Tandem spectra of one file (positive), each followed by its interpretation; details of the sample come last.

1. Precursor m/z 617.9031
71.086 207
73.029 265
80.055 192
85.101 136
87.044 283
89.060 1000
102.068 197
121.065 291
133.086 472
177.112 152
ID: Fragments with one fitting formula: 133.086 C6H13O3+, 121.065 C8H9O+, 89.060 C4H9O2+, 87.044 C4H7O2+, 85.101 C6H13+, 73.029 C3H5O2+, 71.086 C5H11+. Possible markers: 133.086 (polyethylene glycol unit), 89.060 (polyethylene glycol unit). RT 6.7 min.

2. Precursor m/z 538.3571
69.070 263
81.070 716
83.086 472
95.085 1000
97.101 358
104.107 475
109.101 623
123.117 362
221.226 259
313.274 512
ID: Best ion formula, uncertain: C26H52NO10+. Another ion of the same compound would help confirm this. RT 6.4 min.
Assigned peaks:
69.070: C5H9+
81.070: C6H9+
83.086: C6H11+
95.085: C7H11+
97.101: C7H13+
109.101: C8H13+
123.117: C9H15+
221.226: C16H29+
313.274: C19H37O3+

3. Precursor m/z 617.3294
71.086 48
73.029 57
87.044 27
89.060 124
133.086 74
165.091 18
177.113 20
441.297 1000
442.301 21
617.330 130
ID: Best ion formula, uncertain: C32H50NaO10+. RT 6.4 min.
Assigned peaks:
71.086: C5H11+
73.029: C3H5O2+
89.060: C4H9O2+
133.086: C6H13O3+
441.297: C26H42NaO4+
617.330: precursor

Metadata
Source given for the study: environmental samples
MS platform: Q Exactive
Study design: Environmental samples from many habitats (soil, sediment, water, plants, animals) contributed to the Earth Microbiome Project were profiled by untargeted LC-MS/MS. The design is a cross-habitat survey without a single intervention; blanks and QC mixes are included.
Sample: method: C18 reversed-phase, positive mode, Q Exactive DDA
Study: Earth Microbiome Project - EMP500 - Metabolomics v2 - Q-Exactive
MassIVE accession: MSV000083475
